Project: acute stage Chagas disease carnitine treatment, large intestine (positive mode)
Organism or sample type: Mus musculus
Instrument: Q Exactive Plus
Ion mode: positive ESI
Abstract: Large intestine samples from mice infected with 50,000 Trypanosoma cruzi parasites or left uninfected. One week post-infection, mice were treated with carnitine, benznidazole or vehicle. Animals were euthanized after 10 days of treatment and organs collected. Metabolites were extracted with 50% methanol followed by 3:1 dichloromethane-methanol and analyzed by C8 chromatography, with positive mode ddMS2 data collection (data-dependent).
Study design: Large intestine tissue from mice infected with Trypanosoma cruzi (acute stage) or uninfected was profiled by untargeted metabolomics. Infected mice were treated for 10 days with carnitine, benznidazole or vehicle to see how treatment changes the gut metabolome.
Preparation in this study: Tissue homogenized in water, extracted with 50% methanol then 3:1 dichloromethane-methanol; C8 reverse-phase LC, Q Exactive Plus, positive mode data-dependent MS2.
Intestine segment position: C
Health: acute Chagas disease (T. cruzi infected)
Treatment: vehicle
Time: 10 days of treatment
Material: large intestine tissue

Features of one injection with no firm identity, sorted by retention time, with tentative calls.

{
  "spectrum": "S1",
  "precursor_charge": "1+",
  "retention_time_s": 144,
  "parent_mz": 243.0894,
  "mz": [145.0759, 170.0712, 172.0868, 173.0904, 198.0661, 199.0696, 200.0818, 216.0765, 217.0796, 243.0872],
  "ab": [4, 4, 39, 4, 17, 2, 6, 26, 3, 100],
  "ion": ["C9H9N2+", "C10H8N3+", "C10H10N3+", "", "C11H8N3O+", "", "C11H10N3O+", "C11H10N3O2+", "", "C12H11N4O2+ (precursor)"]
}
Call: [M+H]+ of C12H10N4O2, probably lumichrome, Cc1cc2nc3[nH]c(=O)[nH]c(=O)c3nc2cc1C. (p = 0.87).
Ranked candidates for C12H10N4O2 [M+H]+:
lumichrome, Cc1cc2nc3[nH]c(=O)[nH]c(=O)c3nc2cc1C 0.87
other 0.13

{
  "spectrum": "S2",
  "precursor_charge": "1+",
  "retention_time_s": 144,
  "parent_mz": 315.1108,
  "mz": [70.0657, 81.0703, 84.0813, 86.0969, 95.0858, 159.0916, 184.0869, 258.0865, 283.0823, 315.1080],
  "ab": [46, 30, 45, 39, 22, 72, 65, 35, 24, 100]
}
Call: Tentative formulas, best first: C18H16N2NaO2+ (86% of fragment height). Fragments with one fitting formula: 159.0916 C10H11N2+, 95.0858 C7H11+, 86.0969 C5H12N+, 84.0813 C5H10N+, 81.0703 C6H9+, 70.0657 C4H8N+.

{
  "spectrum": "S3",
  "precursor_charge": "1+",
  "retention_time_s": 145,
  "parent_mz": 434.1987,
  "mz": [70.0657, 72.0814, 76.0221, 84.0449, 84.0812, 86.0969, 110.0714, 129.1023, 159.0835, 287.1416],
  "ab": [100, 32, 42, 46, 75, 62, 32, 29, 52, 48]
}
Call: Fragments with one fitting formula: 110.0714 C5H8N3+, 86.0969 C5H12N+, 84.0812 C5H10N+, 84.0449 C4H6NO+, 72.0814 C4H10N+, 70.0657 C4H8N+.

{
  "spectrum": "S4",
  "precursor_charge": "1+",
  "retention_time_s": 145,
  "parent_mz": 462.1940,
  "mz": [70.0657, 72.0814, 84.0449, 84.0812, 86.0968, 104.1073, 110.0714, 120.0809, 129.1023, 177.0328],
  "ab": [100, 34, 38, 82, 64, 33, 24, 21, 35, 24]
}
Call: Fragments with one fitting formula: 120.0809 C8H10N+, 110.0714 C5H8N3+, 104.1073 C5H14NO+, 86.0968 C5H12N+, 84.0812 C5H10N+, 84.0449 C4H6NO+, 72.0814 C4H10N+, 70.0657 C4H8N+.

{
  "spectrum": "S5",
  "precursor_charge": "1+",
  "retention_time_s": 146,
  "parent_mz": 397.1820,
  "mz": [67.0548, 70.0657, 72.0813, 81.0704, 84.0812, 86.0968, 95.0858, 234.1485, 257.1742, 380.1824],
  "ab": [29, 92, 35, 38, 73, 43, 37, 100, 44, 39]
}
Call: Tentative formulas, best first: C15H29N2O10+ (79% of fragment height). Fragments with one fitting formula: 95.0858 C7H11+, 86.0968 C5H12N+, 84.0812 C5H10N+, 81.0704 C6H9+, 72.0813 C4H10N+, 70.0657 C4H8N+, 67.0548 C5H7+.

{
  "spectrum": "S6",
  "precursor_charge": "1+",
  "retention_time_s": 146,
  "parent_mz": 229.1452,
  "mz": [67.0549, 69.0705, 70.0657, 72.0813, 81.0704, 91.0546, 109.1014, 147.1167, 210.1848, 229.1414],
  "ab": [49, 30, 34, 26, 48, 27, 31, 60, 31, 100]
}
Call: Tentative formulas, best first: C13H17N4+ (86% of fragment height). The first would be C13H16N4 as [M+H]+. Under C13H17N4+: peaks explained: 147.1167 C11H15+, 109.1014 C8H13+, 91.0546 C7H7+, 81.0704 C6H9+, 72.0813 C4H10N+, 70.0657 C4H8N+, 69.0705 C5H9+, 67.0549 C5H7+.

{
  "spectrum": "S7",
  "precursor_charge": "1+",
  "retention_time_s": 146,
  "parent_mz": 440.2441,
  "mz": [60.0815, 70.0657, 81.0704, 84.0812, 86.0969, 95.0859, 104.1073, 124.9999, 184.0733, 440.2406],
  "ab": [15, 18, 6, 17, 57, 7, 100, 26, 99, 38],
  "ion": ["C3H10N+", "C4H8N+", "C6H9+", "C5H10N+", "C5H12N+", "C7H11+", "C5H14NO+", "C2H6O4P+", "C5H15NO4P+", "C19H39NO8P+ (precursor)"]
}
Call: Tentatively the lipid PC 11:0 (C19H38NO8P, [M+H]+). (p = 0.93)

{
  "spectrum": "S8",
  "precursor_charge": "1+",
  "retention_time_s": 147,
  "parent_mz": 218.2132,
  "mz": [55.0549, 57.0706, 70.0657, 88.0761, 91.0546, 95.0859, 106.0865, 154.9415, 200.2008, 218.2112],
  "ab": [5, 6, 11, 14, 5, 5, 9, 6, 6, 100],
  "ion": ["C4H7+", "C4H9+", "C4H8N+", "C4H10NO+", "", "C7H11+", "C4H12NO2+", "", "C12H26NO+", "C12H28NO2+ (precursor)"]
}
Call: Ion formula probably C12H28NO2+. (p = 0.75)

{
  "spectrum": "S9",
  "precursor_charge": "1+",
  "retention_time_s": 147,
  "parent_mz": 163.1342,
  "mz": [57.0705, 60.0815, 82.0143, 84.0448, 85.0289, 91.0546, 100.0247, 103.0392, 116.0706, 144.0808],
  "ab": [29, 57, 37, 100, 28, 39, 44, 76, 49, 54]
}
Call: Fragments with one fitting formula: 91.0546 C7H7+, 57.0705 C4H9+.

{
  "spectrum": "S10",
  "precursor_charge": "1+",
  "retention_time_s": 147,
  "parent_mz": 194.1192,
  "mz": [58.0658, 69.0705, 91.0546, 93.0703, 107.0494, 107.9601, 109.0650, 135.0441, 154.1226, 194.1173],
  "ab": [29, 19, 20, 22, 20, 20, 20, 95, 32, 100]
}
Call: Fragments with one fitting formula: 109.0650 C7H9O+, 107.0494 C7H7O+, 93.0703 C7H9+, 91.0546 C7H7+, 69.0705 C5H9+, 58.0658 C3H8N+.

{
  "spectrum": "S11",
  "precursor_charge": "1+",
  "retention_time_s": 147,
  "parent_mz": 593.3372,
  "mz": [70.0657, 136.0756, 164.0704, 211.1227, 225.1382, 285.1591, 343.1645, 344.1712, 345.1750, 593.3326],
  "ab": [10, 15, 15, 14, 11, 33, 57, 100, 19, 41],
  "ion": ["C4H8N+", "C8H10NO+", "C9H10NO2+", "C14H15N2+", "C15H17N2+", "C17H21N2O2+", "C19H23N2O4+", "C14H24N4O6+•", "", "C33H45N4O6+ (precursor)"]
}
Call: Likely formula C33H44N4O6 ([M+H]+, ion C33H45N4O6+). Likely class: Tetrapyrroles and derivatives. (p = 0.71).
Ranked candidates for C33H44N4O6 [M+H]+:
CCC1=C(C)C(Cc2[nH]c(C=C3N=C(CC4NC(=O)C(C)C4CC)C(C)=C3CCC(=O)O)c(CCC(=O)O)c2C)NC1=O (in silico) 0.16
other 0.84

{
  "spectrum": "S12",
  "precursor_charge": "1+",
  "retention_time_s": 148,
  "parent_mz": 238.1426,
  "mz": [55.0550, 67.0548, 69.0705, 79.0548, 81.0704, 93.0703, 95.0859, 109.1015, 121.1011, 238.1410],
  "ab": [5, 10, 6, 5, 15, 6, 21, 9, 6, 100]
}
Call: Fragments with one fitting formula: 121.1011 C9H13+, 109.1015 C8H13+, 95.0859 C7H11+, 93.0703 C7H9+, 81.0704 C6H9+, 79.0548 C6H7+, 69.0705 C5H9+, 67.0548 C5H7+, 55.0550 C4H7+.

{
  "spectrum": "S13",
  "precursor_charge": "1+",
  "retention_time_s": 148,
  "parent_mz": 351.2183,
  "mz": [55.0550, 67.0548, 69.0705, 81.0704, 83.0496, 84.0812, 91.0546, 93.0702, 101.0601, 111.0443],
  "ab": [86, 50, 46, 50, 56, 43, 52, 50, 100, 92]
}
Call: Fragments with one fitting formula: 111.0443 C6H7O2+, 101.0601 C5H9O2+, 93.0702 C7H9+, 91.0546 C7H7+, 84.0812 C5H10N+, 83.0496 C5H7O+, 81.0704 C6H9+, 69.0705 C5H9+, 67.0548 C5H7+, 55.0550 C4H7+.

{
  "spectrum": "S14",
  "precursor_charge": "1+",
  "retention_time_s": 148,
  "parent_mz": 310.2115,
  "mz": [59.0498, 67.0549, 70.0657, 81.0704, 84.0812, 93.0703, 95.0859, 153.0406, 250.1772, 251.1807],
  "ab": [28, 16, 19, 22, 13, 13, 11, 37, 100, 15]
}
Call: Fragments with one fitting formula: 95.0859 C7H11+, 93.0703 C7H9+, 84.0812 C5H10N+, 81.0704 C6H9+, 70.0657 C4H8N+, 67.0549 C5H7+, 59.0498 C3H7O+.

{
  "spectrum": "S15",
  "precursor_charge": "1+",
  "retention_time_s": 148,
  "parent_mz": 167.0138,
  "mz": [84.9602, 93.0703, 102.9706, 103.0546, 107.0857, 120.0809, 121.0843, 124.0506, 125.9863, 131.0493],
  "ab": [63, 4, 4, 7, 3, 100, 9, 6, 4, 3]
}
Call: Probably not a sample metabolite as such: calcium adduct ion, CaC5H7N2O2+. A better scan would help confirm this. (p = 0.74)
